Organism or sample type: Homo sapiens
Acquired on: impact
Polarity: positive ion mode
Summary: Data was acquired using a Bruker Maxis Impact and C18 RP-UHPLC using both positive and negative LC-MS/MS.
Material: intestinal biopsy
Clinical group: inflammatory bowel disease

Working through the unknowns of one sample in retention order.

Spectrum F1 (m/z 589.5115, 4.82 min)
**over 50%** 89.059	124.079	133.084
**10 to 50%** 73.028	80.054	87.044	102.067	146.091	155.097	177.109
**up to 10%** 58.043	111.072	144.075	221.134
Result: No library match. Formula: undetermined. By mass alone: 144.075 C5H10N3O2+, 89.059 C4H9O2+, 87.044 C4H7O2+, 73.028 C3H5O2+.

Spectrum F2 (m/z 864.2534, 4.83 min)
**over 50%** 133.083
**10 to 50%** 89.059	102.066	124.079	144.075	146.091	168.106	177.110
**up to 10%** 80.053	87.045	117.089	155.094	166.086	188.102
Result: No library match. Formula: undetermined. By mass alone: 89.059 C4H9O2+, 87.045 C4H7O2+.

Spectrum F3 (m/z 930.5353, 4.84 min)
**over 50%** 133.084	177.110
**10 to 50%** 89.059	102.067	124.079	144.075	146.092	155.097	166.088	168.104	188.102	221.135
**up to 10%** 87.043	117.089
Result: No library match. Formula: undetermined. By mass alone: 89.059 C4H9O2+, 87.043 C4H7O2+.

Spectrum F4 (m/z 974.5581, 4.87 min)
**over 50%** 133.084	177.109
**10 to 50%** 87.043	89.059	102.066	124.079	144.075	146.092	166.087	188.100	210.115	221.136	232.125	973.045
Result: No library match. Formula: undetermined. By mass alone: 89.059 C4H9O2+, 87.043 C4H7O2+.

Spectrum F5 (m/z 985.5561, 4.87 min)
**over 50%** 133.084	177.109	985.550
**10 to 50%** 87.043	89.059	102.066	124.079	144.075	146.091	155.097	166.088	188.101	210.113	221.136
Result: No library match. Formula: undetermined. By mass alone: 89.059 C4H9O2+, 87.043 C4H7O2+.

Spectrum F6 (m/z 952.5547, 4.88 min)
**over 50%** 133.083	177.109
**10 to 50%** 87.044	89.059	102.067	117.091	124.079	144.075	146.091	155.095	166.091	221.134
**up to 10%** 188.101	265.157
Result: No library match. Formula: undetermined. By mass alone: 89.059 C4H9O2+, 87.044 C4H7O2+.

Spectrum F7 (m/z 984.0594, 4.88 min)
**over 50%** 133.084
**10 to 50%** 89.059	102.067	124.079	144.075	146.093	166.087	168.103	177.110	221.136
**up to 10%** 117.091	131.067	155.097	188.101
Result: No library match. Formula: undetermined. By mass alone: 144.075 C5H10N3O2+, 89.059 C4H9O2+.

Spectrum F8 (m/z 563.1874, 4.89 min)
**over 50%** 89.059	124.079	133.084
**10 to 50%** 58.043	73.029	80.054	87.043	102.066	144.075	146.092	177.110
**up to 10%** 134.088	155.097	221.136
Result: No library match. Formula: undetermined. By mass alone: 89.059 C4H9O2+, 87.043 C4H7O2+, 73.029 C3H5O2+.

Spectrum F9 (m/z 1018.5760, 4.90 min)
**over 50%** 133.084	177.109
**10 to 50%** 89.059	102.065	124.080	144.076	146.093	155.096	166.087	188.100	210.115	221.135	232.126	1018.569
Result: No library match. Formula: undetermined. By mass alone: 89.059 C4H9O2+.

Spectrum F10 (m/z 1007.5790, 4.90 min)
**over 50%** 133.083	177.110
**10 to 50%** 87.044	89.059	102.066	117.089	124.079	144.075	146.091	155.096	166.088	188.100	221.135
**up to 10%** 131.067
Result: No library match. Formula: undetermined. By mass alone: 144.075 C5H10N3O2+, 89.059 C4H9O2+, 87.044 C4H7O2+.

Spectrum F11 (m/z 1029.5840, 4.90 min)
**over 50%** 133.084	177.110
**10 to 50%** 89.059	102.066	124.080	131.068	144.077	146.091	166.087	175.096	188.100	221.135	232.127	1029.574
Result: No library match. Formula: undetermined. By mass alone: 89.059 C4H9O2+.

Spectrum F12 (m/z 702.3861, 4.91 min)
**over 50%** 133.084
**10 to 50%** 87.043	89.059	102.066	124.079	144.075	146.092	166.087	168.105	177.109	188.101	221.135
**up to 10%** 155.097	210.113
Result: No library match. Formula: undetermined. By mass alone: 144.075 C5H10N3O2+, 89.059 C4H9O2+, 87.043 C4H7O2+.

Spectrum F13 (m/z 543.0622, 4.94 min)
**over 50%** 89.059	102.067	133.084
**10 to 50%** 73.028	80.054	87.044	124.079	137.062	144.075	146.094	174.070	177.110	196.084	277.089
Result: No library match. Formula: undetermined. By mass alone: 89.059 C4H9O2+, 87.044 C4H7O2+, 73.028 C3H5O2+.

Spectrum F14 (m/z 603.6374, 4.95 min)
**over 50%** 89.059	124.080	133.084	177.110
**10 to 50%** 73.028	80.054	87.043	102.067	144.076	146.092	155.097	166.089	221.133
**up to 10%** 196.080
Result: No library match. Formula: undetermined. By mass alone: 89.059 C4H9O2+, 87.043 C4H7O2+, 73.028 C3H5O2+.

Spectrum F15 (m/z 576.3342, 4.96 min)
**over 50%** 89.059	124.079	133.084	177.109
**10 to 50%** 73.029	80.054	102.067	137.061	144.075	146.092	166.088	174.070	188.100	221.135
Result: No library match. Formula: undetermined. By mass alone: 144.075 C5H10N3O2+, 89.059 C4H9O2+, 73.029 C3H5O2+.
